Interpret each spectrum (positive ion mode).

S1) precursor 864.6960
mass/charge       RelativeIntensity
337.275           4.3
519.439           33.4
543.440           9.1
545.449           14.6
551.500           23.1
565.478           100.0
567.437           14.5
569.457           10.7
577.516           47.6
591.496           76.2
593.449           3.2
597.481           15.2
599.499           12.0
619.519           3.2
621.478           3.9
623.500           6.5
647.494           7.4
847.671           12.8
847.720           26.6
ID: Ion formula C55H94NO6+; adduct and structure open. Retention 574 s.

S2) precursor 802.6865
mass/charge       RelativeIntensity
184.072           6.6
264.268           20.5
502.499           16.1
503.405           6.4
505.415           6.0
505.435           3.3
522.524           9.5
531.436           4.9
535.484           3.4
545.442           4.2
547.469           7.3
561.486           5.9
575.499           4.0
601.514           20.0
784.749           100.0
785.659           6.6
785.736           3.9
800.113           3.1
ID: Best ion formula, uncertain: C50H92NO6+. This scan alone may not settle the call. Retention 583 s.

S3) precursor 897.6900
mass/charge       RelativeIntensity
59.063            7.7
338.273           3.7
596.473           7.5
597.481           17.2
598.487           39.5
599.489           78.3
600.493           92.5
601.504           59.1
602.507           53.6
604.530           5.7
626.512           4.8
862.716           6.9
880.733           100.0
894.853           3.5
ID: Ion formula C57H94NaO6+; adduct and structure open. Another ion of the same compound would help confirm this. Retention 596 s.

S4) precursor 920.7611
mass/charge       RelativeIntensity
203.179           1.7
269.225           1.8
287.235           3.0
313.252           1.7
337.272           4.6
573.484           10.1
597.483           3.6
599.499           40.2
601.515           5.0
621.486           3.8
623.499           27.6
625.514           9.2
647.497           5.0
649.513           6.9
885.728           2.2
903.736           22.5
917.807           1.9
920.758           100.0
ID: Ion formula C59H100NO6+; adduct and structure open. The selected precursor is its M+2 isotope peak. Retention 602 s.

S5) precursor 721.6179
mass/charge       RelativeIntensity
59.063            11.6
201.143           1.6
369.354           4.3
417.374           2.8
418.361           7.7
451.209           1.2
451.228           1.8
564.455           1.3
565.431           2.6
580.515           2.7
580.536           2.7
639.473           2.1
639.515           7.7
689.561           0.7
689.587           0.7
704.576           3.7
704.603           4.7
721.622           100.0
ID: Best ion formula, uncertain: C47H81N2O3+. Another ion of the same compound would help confirm this. Retention 606 s.

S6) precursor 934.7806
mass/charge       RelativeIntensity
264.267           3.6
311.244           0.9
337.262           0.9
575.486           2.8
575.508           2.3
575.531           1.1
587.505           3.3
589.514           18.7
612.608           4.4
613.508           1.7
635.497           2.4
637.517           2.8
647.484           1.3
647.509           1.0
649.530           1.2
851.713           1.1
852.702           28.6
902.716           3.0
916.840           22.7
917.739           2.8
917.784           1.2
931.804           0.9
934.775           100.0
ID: Formula: undetermined. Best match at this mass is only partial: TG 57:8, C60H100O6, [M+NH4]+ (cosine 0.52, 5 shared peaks). Retention 614 s.

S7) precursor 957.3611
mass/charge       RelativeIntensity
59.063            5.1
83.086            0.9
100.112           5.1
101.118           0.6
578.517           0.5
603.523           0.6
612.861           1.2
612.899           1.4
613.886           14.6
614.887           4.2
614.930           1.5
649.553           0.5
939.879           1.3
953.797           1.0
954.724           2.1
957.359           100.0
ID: Small ions: 100.112 C6H14N+, 83.086 C6H11+. Formula: undetermined. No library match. Retention 632 s.

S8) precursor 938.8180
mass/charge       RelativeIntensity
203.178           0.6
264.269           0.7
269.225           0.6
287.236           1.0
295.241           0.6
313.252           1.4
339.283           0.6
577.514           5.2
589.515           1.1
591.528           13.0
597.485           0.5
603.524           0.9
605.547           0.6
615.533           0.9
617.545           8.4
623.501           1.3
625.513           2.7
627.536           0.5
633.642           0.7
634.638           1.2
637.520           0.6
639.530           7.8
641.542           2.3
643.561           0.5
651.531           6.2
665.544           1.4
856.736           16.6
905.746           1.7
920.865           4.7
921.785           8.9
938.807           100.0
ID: Formula: undetermined. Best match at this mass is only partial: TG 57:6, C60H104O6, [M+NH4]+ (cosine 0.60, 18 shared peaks). Retention 634 s.

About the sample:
Organism: Homo sapiens
Sample metadata: clinical group: healthy control; material: fasted plasma; method: positive mode QTOF
Dataset: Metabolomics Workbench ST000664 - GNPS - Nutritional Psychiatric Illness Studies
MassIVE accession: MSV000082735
